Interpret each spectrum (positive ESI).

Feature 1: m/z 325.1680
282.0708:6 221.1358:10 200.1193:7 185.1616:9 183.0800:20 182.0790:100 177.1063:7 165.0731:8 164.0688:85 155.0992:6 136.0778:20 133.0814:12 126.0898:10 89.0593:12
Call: Fragments with one fitting formula: 89.0593 C4H9O2+. Formula: undetermined. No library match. Observed at 3.1 min.

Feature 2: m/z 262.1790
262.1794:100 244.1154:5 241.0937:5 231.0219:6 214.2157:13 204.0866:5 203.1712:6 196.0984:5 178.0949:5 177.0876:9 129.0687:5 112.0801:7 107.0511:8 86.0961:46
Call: Ion formula probably C16H24NO2+. Observed at 4.4 min.

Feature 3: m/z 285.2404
249.2204:11[C17H29O+ loss of 2 H2O] 149.1315:38[C11H17+] 135.1145:80 123.1144:18 121.1005:35[C9H13+] 111.1139:11 109.0990:56 107.0829:32 97.0997:14 95.0844:100[C7H11+] 93.0676:35 83.0847:18[C6H11+] 81.0692:66[C6H9+] 79.0534:23[C6H7+]
Call: Composition C17H33O3+; not identified further. This scan alone may not settle the call. Confidence 0.94. Observed at 5.2 min.

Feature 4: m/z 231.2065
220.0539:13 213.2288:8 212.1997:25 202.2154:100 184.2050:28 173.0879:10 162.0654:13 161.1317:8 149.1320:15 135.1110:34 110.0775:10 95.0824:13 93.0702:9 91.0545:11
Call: Formula: undetermined. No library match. Observed at 5.3 min.

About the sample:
Organism: Homo sapiens
Mass spectrometer: maXis impact HD
Preparation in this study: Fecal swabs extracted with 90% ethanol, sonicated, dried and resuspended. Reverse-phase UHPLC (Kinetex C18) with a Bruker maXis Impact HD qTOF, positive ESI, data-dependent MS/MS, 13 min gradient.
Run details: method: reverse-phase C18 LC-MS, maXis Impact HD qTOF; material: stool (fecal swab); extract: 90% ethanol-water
Dataset: American Gut Phase 1 - Metabolomics
